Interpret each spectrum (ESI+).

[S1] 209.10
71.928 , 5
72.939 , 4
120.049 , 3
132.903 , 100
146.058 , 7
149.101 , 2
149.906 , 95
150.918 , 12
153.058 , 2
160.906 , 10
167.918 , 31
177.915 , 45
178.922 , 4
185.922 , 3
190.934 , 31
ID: Likely inorganic or metal-containing ion. Confidence 0.80. Elutes at 4.0 min.

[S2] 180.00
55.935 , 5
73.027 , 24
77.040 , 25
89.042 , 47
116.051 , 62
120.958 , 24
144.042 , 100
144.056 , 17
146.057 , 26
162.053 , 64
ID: Likely inorganic or metal-containing ion. This scan alone may not settle the call. Confidence 0.78. Elutes at 4.0 min.

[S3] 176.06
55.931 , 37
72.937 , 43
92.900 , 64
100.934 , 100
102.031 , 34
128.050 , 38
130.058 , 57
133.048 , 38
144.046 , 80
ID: Likely inorganic or metal-containing ion. This scan alone may not settle the call. Confidence 0.78. Elutes at 4.0 min.

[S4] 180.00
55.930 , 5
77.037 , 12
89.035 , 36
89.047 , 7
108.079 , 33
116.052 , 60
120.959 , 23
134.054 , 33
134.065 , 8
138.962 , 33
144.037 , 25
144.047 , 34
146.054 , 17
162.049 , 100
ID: Likely inorganic or metal-containing ion. This scan alone may not settle the call. Confidence 0.78. Elutes at 4.0 min.

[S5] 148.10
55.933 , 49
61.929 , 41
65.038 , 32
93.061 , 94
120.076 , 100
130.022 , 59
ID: Likely inorganic or metal-containing ion. This scan alone may not settle the call. Confidence 0.76. Elutes at 4.0 min.

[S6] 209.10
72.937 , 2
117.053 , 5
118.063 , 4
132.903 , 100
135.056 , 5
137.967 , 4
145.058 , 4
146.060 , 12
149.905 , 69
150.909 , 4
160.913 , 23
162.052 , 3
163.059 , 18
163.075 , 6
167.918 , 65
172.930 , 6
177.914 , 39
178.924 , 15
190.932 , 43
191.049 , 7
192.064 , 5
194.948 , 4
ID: Likely inorganic or metal-containing ion. Confidence 0.80. Elutes at 4.1 min.

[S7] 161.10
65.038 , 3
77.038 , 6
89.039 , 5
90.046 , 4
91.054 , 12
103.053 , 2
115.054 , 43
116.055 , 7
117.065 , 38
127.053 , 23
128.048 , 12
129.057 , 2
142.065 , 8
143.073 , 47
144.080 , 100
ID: Likely inorganic or metal-containing ion. This scan alone may not settle the call. Confidence 0.78. Elutes at 4.0 min.

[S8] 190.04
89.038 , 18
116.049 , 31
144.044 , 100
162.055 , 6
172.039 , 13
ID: Likely inorganic or metal-containing ion. This scan alone may not settle the call. Confidence 0.78. Elutes at 4.0 min.

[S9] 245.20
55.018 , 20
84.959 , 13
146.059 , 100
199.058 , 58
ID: Likely inorganic or metal-containing ion. This scan alone may not settle the call. Confidence 0.78. Elutes at 4.0 min.

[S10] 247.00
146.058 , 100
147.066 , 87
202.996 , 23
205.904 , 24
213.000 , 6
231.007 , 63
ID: Likely inorganic or metal-containing ion. This scan alone may not settle the call. Confidence 0.78. Elutes at 4.0 min.

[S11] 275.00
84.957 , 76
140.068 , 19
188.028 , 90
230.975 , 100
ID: Likely inorganic or metal-containing ion. This scan alone may not settle the call. Confidence 0.78. Elutes at 4.1 min.

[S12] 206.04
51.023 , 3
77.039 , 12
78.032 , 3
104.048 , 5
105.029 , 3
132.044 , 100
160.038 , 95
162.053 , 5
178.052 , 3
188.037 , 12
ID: Likely siloxane background ion. This scan alone may not settle the call. Confidence 0.93. Elutes at 4.0 min.

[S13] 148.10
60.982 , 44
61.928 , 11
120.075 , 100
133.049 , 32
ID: Likely inorganic or metal-containing ion. This scan alone may not settle the call. Confidence 0.78. Elutes at 4.1 min.

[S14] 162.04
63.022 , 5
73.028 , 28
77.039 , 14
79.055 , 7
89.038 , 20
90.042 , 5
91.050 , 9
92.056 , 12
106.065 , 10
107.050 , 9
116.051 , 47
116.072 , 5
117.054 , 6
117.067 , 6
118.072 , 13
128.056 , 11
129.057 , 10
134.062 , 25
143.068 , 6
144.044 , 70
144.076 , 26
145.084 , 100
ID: Unknown. Elutes at 4.1 min.

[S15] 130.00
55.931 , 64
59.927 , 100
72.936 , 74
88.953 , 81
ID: Likely inorganic or metal-containing ion. Confidence 0.80. Elutes at 4.0 min.

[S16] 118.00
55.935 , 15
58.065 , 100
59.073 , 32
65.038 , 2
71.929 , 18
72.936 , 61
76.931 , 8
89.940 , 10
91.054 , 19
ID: Likely inorganic or metal-containing ion. Confidence 0.80. Elutes at 4.0 min.

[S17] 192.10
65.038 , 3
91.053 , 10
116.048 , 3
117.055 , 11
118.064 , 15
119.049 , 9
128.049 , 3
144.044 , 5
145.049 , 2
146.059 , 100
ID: Likely inorganic or metal-containing ion. This scan alone may not settle the call. Confidence 0.78. Elutes at 4.1 min.

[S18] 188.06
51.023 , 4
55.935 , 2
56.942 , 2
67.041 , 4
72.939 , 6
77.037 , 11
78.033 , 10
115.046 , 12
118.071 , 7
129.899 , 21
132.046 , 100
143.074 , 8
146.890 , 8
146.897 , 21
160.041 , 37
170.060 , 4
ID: Likely inorganic or metal-containing ion. This scan alone may not settle the call. Confidence 0.78. Elutes at 4.0 min.

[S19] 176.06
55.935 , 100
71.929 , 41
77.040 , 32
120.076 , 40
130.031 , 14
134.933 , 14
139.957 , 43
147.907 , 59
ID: Likely inorganic or metal-containing ion. This scan alone may not settle the call. Confidence 0.78. Elutes at 4.1 min.

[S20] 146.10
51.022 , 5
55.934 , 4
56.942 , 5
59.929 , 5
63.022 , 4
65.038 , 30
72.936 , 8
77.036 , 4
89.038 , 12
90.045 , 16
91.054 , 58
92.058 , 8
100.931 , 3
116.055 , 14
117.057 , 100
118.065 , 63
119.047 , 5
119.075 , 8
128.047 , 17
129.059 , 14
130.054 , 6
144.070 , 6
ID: Likely inorganic or metal-containing ion. This scan alone may not settle the call. Confidence 0.78. Elutes at 4.0 min.

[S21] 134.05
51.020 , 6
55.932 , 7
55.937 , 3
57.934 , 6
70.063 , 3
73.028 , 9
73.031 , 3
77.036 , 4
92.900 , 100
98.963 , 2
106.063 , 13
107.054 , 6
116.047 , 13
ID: Likely inorganic or metal-containing ion. Confidence 0.80. Elutes at 4.1 min.

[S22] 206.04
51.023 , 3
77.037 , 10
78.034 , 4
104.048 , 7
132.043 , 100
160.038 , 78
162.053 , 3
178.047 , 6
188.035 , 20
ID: Likely siloxane background ion. This scan alone may not settle the call. Confidence 0.93. Elutes at 4.1 min.

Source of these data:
Acquired on: ABI Sciex 5600 TripleTOF
Sample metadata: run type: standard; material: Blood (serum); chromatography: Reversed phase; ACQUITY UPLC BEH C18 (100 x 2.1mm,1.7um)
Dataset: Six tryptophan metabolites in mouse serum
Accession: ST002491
